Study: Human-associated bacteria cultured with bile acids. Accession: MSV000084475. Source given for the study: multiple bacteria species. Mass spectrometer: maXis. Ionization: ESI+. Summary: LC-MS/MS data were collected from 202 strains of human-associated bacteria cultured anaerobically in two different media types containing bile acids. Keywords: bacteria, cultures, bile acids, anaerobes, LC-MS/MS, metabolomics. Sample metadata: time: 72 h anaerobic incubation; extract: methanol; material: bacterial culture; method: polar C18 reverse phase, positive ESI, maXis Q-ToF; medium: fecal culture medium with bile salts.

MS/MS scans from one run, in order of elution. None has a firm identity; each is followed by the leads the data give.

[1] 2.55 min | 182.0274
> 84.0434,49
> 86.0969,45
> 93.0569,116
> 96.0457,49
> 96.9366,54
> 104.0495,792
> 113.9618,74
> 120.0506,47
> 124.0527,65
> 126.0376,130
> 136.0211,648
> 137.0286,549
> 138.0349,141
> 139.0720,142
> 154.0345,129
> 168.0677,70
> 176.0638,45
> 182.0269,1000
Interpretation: Mass differences fit CH2O2 to 136.0211. Ion C8H8NO2S+, likely [M+H]+ of C8H7NO2S; structure open. (p = 0.88)

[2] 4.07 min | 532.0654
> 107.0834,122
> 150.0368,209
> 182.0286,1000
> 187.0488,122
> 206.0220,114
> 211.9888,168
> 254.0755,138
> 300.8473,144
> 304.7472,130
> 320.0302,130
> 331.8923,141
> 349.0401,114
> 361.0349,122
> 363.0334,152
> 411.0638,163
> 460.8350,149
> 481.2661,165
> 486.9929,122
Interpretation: Not annotated.

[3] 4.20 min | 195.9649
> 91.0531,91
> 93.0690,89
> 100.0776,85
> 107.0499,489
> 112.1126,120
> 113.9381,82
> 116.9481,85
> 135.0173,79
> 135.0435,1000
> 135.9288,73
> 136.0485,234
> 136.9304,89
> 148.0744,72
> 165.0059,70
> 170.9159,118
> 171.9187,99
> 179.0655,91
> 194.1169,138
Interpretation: Unassigned.

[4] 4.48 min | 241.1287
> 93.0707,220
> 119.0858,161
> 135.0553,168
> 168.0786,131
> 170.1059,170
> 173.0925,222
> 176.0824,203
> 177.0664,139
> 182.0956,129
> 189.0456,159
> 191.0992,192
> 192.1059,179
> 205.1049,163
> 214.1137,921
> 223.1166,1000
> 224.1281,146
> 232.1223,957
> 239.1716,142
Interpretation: No annotation.

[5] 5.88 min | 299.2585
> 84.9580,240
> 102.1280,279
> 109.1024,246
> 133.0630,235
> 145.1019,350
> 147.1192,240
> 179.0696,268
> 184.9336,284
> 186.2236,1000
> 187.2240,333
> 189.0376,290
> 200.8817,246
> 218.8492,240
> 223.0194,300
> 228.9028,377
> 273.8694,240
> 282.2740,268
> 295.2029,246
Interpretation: Ion formula probably C18H35O3+.

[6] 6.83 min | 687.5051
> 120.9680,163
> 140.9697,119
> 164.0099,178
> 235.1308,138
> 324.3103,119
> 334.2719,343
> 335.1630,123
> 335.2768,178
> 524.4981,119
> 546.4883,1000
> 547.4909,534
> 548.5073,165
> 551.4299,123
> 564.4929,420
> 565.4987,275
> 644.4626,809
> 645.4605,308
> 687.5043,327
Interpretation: Tentatively the lipid PE-Cer 33:0;O3 (C35H73N2O7P, [M+Na]+). (p = 0.56)
